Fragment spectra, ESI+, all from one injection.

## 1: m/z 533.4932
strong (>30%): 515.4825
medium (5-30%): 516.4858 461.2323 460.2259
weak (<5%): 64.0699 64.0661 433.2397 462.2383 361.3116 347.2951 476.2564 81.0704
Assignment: Not annotated. Observed at 10.4 min.

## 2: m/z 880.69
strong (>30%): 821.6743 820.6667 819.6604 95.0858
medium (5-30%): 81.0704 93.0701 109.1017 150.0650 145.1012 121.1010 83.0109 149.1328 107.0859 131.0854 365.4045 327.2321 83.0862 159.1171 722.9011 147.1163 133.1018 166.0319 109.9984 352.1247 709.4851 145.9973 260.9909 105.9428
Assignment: Small ions: 159.1171 C12H15+, 149.1328 C11H17+, 145.1012 C11H13+, 131.0854 C10H11+, 109.1017 C8H13+, 107.0859 C8H11+, 95.0858 C7H11+, 93.0701 C7H9+, 83.0862 C6H11+, 81.0704 C6H9+. Observed at 10.7 min.

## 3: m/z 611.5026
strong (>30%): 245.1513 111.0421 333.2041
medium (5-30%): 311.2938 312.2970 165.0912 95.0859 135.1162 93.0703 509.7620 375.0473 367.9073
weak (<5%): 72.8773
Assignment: Small ions: 95.0859 C7H11+, 93.0703 C7H9+. Observed at 10.7 min.

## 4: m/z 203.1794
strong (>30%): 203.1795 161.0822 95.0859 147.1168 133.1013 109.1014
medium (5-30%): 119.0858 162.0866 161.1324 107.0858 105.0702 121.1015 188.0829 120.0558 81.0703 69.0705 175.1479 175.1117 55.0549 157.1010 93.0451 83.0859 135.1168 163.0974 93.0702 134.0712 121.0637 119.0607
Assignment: Small ions: 161.1324 C12H17+, 147.1168 C11H15+, 119.0858 C9H11+, 109.1014 C8H13+, 107.0858 C8H11+, 105.0702 C8H9+, 95.0859 C7H11+, 93.0702 C7H9+, 83.0859 C6H11+, 81.0703 C6H9+, 69.0705 C5H9+. Observed at 9.8 min.

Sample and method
Organism: Euphorbiaceae
Instrument: Q-Exactive Plus
Preparation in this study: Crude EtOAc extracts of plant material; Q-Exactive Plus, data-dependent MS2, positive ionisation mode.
Sample metadata: material: plant crude extract; setting: New Caledonia; method: Q-Exactive Plus, ddMS2, positive mode; extract: ethyl acetate
Dataset: New Caledonian Euphorbiaceae part1
Keywords: euphorbiaceae, new-caledonia
